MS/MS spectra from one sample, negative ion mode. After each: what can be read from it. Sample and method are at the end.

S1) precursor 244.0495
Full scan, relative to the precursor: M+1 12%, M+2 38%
1) 80.0700[5]
2) 137.0346[7]
3) 152.0455[5] = C6H6N3O2- loss of C3H5ClO
4) 165.0659[10] = C8H9N2O2- loss of CH2ClNO
5) 208.0724[100] = C9H10N3O3- loss of HCl
Annotation?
Ion formula probably C9H11ClN3O3-. (p = 0.67). Eluted at 415 s.
Candidates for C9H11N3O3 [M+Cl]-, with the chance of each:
N'-(4-nitrophenyl)propanehydrazide, CCC(=O)NNc1ccc([N+](=O)[O-])cc1: 39%
2-(ethylamino)-5-nitrobenzamide, CCNc1ccc([N+](=O)[O-])cc1C(N)=O: 4%
other: 57%

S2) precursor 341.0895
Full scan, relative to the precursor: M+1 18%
1) 92.0255[3] = C4H2N3-
2) 92.9674[1]
3) 107.0363[2] = C4H3N4-
4) 108.0198[1]
5) 122.0238[15] = C6H4NO2-
6) 137.0348[30]
7) 148.0392[15] = C8H6NO2- loss of C8H7N3O3
8) 150.0190[7] = C7H4NO3- loss of C9H9N3O2
9) 152.0454[1] = C6H6N3O2- loss of C10H7NO3
10) 160.0396[35] = C9H6NO2- loss of C7H7N3O3
11) 161.0474[2]
12) 162.0553[29] = C9H8NO2- loss of C7H5N3O3
13) 166.0134[2] = C7H4NO4- loss of C9H9N3O
14) 178.0254[9] = C7H4N3O3- loss of C9H9NO2
15) 185.0352[2]
16) 188.0354[11] = C10H6NO3- loss of C6H7N3O2
17) 203.0457[13] = C10H7N2O3- loss of C6H6N2O2
18) 204.0534[3]
19) 307.7022[2]
20) 341.0894[100] = C16H13N4O5- (precursor)
What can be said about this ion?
Ion formula probably C16H13N4O5-. (p = 0.73). Eluted at 430 s.

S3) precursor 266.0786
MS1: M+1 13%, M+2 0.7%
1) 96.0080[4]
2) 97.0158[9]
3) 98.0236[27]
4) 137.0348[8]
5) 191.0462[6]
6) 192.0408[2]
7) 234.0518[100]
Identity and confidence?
Losses from the precursor: CH4O to 234.0518. No formula scored well. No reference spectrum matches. Eluted at 438 s.

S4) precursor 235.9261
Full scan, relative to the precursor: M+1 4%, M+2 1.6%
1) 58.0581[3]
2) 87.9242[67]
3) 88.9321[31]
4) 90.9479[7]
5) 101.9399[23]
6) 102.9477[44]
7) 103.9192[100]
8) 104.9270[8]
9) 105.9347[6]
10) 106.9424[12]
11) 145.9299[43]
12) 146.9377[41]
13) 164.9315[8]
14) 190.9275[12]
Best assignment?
Reads as inorganic or metal-containing ion. (p = 0.80). Eluted at 439 s.

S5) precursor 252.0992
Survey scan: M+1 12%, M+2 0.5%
1) 62.9330[1]
2) 78.0859[2]
3) 106.0282[2]
4) 107.0364[2]
5) 122.0237[3] = C6H4NO2- loss of C5H10N2O2
6) 137.0347[23]
7) 137.9423[2]
8) 138.0188[11] = C6H4NO3- loss of C5H10N2O
9) 150.0287[1]
10) 152.0458[53] = C6H6N3O2- loss of C5H8O2
11) 252.0991[100] = C11H14N3O4- (precursor)
Which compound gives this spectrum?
Ion formula probably C11H14N3O4-. (p = 0.51). Eluted at 469 s.
Candidates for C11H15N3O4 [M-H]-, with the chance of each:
tert-butyl N-(4-nitroanilino)carbamate, CC(C)(C)OC(=O)NNc1ccc([N+](=O)[O-])cc1: 18%
other: 82%

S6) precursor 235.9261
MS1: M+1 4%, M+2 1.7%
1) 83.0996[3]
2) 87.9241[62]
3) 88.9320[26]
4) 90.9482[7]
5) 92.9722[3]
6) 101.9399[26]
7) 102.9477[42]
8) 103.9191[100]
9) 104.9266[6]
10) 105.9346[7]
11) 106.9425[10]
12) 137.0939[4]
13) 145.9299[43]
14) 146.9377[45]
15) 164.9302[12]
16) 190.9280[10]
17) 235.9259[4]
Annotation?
Reads as inorganic or metal-containing ion. (p = 0.80). Eluted at 470 s.

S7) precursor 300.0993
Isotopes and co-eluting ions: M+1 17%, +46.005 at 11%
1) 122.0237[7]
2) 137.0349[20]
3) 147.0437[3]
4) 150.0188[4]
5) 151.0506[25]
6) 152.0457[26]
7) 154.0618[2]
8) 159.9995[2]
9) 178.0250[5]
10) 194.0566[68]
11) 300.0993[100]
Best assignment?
Tentative formulas, best first: C15H14N3O4- (88% of fragment height). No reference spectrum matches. Eluted at 481 s.

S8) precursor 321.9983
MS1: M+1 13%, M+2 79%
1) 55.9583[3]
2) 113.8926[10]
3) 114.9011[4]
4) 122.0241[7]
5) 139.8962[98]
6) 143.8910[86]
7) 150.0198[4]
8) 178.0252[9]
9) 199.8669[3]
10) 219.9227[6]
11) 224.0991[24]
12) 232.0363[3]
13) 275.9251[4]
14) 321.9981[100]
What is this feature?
Reads as inorganic or metal-containing ion. (p = 0.80). Eluted at 482 s.

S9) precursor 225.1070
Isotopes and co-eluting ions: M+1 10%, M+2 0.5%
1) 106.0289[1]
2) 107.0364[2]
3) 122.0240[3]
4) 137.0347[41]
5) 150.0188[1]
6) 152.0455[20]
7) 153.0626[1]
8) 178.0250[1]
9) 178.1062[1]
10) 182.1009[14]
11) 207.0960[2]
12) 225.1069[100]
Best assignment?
Losses from the precursor: HNCO to 182.1009. No formula scored well. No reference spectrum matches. Eluted at 490 s.

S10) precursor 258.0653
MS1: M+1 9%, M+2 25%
1) 60.0241[3]
2) 137.0348[10]
3) 152.0452[7] = C6H6N3O2- loss of C4H7ClO
4) 179.0816[6] = C9H11N2O2- loss of CH2ClNO
5) 216.9832[3]
6) 222.0880[100] = C10H12N3O3- loss of HCl
7) 241.7557[3]
Annotation?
Ion C10H13ClN3O3-, likely [M+Cl]- of C10H13N3O3; structure open. This ion alone may not settle the call. (p = 0.89). Eluted at 490 s.

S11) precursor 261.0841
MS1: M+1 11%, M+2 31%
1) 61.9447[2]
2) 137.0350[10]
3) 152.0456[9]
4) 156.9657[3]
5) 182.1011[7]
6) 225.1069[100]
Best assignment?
Losses from the precursor: HCl to 225.1069. No formula scored well. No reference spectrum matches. Eluted at 491 s.

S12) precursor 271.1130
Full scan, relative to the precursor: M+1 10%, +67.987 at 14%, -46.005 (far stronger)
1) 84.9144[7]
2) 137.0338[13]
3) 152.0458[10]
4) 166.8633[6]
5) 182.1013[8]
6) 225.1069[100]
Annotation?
Losses from the precursor: CH2O2 to 225.1069. No formula scored well. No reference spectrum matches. Eluted at 492 s.

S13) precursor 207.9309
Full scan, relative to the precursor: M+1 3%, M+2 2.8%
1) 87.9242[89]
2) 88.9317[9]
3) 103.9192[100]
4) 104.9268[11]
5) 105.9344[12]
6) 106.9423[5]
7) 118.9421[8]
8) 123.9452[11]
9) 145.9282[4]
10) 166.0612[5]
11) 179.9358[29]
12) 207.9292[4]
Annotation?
Reads as inorganic or metal-containing ion. (p = 0.80). Eluted at 492 s.

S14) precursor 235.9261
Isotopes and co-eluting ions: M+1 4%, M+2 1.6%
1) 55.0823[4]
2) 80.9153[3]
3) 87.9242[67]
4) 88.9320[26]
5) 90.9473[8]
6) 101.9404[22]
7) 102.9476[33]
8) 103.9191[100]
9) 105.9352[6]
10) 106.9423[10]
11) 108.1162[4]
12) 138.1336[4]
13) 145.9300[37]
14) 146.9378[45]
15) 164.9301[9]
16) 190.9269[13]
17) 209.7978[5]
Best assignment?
Reads as inorganic or metal-containing ion. (p = 0.80). Eluted at 502 s.

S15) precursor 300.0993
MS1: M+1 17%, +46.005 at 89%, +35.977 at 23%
1) 92.0255[1]
2) 106.0288[1] = C6H4NO- loss of C9H10N2O3
3) 106.0410[1]
4) 107.0363[1]
5) 107.0489[1]
6) 119.0498[3] = C8H7O- loss of C7H7N3O3
7) 120.0446[1]
8) 122.0238[3] = C6H4NO2- loss of C9H10N2O2
9) 136.0260[1]
10) 137.0347[26]
11) 146.0471[1]
12) 147.0442[14] = C9H7O2- loss of C6H7N3O2
13) 150.0187[2] = C7H4NO3- loss of C8H10N2O
14) 150.0428[4] = C7H6N2O2-•
15) 152.0456[18] = C6H6N3O2- loss of C9H8O2
16) 159.8019[1]
17) 162.0551[2] = C9H8NO2- loss of C6H6N2O2
18) 178.0250[2] = C7H4N3O3- loss of C8H10O
19) 215.0821[1] = C12H11N2O2- loss of C3H3NO2
20) 253.0979[1]
21) 257.0934[6]
22) 282.0865[1]
23) 300.0992[100] = C15H14N3O4- (precursor)
What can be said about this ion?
Ion formula probably C15H14N3O4-. (p = 0.83). Eluted at 506 s.

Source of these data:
Species: Homo sapiens
Acquired on: Thermo Q Exactive HF hybrid Orbitrap
Preparation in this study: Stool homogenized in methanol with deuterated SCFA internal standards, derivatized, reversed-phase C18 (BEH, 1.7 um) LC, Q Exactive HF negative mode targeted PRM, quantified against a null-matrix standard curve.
This injection: method: reversed phase C18, negative mode, targeted PRM, derivatized SCFA; clinical group: no peanut allergy; time: mid-childhood; material: stool; chromatography: Reversed phase; Acquity BEH C18 (150 x 2mm, 1.7um)
Study: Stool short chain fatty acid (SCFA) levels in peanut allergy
